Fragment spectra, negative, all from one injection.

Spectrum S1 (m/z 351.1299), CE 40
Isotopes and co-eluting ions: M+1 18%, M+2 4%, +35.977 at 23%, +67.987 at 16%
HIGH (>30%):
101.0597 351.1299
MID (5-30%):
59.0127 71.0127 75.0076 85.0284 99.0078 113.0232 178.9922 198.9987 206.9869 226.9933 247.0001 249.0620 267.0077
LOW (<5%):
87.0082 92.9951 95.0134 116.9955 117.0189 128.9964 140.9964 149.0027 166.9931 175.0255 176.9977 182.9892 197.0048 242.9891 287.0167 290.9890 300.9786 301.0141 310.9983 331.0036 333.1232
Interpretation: Unknown. Eluted at 338 s.

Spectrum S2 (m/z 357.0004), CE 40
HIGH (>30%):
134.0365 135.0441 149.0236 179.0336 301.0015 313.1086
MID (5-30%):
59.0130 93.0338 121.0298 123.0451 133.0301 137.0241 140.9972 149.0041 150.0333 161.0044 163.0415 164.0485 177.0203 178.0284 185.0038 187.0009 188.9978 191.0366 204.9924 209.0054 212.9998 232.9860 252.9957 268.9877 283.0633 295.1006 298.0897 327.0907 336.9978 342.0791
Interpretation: Not annotated. The spectrum may be mixed. Eluted at 339 s.

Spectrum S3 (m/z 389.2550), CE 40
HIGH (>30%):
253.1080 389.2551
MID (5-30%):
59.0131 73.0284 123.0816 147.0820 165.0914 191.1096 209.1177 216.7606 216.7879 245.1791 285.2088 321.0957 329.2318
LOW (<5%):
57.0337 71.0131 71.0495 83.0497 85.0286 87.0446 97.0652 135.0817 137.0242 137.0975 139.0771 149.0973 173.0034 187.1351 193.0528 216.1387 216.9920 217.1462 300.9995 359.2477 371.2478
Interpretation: No confident match or formula. The spectrum may be mixed. Eluted at 337 s.

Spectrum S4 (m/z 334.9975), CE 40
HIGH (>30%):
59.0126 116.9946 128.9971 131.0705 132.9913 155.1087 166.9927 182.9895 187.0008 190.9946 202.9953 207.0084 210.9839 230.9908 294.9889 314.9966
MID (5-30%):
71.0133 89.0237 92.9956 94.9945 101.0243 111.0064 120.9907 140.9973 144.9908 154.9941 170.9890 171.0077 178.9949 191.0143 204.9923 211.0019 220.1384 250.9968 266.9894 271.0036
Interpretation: Possibly a dimer of the ion at 166.9927. The spectrum may be mixed. Eluted at 338 s.

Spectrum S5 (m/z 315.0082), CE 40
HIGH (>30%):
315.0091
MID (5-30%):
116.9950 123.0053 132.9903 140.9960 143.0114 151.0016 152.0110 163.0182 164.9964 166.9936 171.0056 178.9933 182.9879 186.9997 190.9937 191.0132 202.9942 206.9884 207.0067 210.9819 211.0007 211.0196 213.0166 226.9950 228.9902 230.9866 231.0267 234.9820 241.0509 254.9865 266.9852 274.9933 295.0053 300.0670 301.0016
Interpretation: Losses from the precursor: C2H4O2 to 254.9865. The spectrum may be mixed. Eluted at 338 s.

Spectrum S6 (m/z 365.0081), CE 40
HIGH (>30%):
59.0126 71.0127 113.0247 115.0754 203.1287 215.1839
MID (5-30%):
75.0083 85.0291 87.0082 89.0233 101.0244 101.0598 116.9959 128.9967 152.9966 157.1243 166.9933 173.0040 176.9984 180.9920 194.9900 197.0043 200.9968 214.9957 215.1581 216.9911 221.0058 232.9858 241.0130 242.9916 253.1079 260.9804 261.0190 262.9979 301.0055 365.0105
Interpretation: Not annotated. The spectrum may be mixed. Eluted at 336 s.

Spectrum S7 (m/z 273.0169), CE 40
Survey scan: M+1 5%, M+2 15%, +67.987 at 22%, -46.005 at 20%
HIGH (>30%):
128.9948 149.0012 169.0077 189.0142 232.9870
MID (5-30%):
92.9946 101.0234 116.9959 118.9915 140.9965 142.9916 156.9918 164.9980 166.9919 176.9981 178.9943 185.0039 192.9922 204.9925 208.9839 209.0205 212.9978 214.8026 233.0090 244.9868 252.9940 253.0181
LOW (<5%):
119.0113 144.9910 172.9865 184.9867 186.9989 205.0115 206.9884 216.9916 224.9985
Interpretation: Best ion formula, uncertain: C11H10ClO6-. Another ion of the same compound would help confirm this. Eluted at 336 s.

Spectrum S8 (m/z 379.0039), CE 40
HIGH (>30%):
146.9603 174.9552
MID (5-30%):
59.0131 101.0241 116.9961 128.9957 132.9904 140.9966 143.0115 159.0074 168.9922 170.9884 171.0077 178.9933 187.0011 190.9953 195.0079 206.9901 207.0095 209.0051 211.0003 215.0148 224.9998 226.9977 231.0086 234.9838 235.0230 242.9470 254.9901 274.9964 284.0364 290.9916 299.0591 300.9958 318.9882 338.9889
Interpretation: Not annotated. The spectrum may be mixed. Eluted at 339 s.

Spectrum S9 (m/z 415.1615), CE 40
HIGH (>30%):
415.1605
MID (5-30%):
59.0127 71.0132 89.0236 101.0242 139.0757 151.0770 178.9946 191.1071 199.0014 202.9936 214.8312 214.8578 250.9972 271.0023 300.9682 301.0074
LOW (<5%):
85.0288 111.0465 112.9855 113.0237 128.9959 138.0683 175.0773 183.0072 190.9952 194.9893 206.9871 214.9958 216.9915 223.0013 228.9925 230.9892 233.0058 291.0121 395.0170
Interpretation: Best ion formula, uncertain: C19H27O10-. The spectrum may be mixed. Eluted at 338 s.

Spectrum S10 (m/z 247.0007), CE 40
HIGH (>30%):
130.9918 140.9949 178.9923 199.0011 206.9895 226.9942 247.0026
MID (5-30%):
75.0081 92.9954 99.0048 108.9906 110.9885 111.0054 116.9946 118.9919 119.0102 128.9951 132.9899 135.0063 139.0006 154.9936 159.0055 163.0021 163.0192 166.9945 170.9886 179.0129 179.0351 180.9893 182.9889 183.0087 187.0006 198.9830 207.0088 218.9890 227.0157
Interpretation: Losses from the precursor: HF to 226.9942. The spectrum may be mixed. Eluted at 338 s.

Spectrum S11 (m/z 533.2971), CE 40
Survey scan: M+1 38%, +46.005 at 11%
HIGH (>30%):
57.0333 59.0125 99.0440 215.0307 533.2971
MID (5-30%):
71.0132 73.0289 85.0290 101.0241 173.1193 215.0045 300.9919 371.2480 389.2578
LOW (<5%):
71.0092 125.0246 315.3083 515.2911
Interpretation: No confident match or formula. Eluted at 338 s.

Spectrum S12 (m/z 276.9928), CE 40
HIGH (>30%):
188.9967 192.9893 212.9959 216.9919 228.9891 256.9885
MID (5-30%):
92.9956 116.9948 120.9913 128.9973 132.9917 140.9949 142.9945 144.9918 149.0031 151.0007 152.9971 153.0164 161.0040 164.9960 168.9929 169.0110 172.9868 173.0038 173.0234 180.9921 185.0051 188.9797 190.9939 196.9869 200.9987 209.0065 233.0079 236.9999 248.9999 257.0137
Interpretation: Best ion formula, uncertain: C11H5F4O2S-. The spectrum may be mixed. Eluted at 337 s.
Peaks: 256.9885 C11H4F3O2S-; 216.9919 C9H4F3OS-; 188.9967 C8HF4O-; 172.9868 C7H3F2OS-; 164.9960 C6HF4O-; 144.9918 C6H3F2S-; 132.9917 C5H3F2S-; 120.9913 C4H3F2S-; 116.9948 C5F3-; 92.9956 C3F3-

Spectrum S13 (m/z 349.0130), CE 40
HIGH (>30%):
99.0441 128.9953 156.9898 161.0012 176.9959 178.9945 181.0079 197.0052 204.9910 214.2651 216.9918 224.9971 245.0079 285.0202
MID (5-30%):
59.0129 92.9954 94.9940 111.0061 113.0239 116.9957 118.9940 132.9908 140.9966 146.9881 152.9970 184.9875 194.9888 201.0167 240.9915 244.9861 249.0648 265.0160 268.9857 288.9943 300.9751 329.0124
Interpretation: No confident match or formula. The spectrum may be mixed. Eluted at 338 s.

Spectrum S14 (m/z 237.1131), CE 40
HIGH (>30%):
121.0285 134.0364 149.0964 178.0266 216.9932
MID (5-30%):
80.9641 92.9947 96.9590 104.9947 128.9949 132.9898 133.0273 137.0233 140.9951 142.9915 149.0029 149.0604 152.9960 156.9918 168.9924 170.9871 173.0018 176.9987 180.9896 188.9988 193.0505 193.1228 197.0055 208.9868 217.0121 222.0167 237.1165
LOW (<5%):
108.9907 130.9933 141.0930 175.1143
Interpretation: Best ion formula, uncertain: C13H17O4-. The spectrum may be mixed. Eluted at 336 s.
Peaks: 193.1228 C12H17O2-; 149.0964 C10H13O-; 149.0604 C9H9O2-; 137.0233 C7H5O3-; 134.0364 C8H6O2-•; 121.0285 C7H5O2-

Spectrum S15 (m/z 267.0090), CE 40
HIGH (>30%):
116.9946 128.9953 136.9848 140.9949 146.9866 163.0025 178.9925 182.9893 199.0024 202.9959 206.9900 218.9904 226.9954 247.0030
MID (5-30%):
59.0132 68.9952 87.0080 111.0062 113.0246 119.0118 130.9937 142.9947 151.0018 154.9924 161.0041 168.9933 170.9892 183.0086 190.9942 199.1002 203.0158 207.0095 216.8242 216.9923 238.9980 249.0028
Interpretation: Unknown. The spectrum may be mixed. Eluted at 337 s.

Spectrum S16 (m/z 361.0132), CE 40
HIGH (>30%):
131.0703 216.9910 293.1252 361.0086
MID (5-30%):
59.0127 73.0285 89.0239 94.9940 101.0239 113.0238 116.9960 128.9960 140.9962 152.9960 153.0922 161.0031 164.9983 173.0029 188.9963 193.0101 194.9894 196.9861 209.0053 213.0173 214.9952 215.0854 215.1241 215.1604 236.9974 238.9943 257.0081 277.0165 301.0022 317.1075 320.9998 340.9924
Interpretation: No confident match or formula. The spectrum may be mixed. Eluted at 336 s.

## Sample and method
Sample origin: Triticum aestivum
MS platform: Thermo Q Exactive HF-X Orbitrap
This injection: method: negative polarity, C18; extract: 80% methanol; strain: Zhengmai 7698; material: grain; chromatography: Reversed phase; Thermo Hypersil GOLD C18 (100 x 2.1mm, 1.9um); sample source: wheat grains
Project: Comparative untargeted metabolomics analysis the wheat grains in cultivars zhengmai 7698 and zhoumai 22
